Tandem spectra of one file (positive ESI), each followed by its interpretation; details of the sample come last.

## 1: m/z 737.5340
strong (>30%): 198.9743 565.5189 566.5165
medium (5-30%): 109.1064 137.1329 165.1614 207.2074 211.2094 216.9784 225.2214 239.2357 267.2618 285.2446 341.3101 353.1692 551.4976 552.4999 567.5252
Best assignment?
Likely formula C39H77O10P ([M+H]+, ion C39H78O10P+). Confidence 0.75. Elutes at 7.5 min.
Peak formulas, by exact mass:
  137.1329: C10H17+
  225.2214: C15H29O+
  239.2357: C16H31O+
  285.2446: C17H33O3+
  565.5189: C36H69O4+

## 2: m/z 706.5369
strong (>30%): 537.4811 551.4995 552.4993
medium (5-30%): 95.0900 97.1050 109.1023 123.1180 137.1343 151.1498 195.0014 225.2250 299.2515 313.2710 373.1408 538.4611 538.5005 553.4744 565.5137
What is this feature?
Likely the lipid PE 33:0 (C38H76NO8P, [M+H]+). Confidence 0.82. Elutes at 7.8 min.
Peak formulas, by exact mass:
  109.1023: C8H13+
  123.1180: C9H15+
  137.1343: C10H17+
  151.1498: C11H19+
  538.5005: C37H64NO+
  552.4993: C34H66NO4+
  553.4744: C34H66O3P+

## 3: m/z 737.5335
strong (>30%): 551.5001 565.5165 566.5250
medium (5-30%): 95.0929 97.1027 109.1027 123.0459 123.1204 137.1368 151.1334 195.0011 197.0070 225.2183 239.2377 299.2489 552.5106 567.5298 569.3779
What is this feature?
Likely formula C39H77O10P ([M+H]+, ion C39H78O10P+). Likely class: Glycerophospholipids. Confidence 0.75. Elutes at 9.8 min.
Peak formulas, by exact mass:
  97.1027: C7H13+
  109.1027: C8H13+
  197.0070: C8H5O6+
  239.2377: C16H31O+
  569.3779: C28H58O9P+

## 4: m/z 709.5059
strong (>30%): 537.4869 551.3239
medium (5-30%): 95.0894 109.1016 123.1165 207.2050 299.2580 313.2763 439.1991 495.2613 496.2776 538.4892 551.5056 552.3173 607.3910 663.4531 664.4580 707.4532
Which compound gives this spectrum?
Tentative composition C37H74O10P+. Elutes at 10.1 min.
Peak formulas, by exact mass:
  109.1016: C8H13+
  123.1165: C9H15+
  299.2580: C18H35O3+
  313.2763: C19H37O3+
  537.4869: C34H65O4+
  551.5056: C35H67O4+

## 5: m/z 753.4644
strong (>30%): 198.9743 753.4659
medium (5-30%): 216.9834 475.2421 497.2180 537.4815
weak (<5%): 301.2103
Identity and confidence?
Tentative formulas, best first: C36H70N2O12P+ (94% of fragment height). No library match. Elutes at 11.4 min.

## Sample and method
Instrument: maXis
Run type: pooled QC
Dataset: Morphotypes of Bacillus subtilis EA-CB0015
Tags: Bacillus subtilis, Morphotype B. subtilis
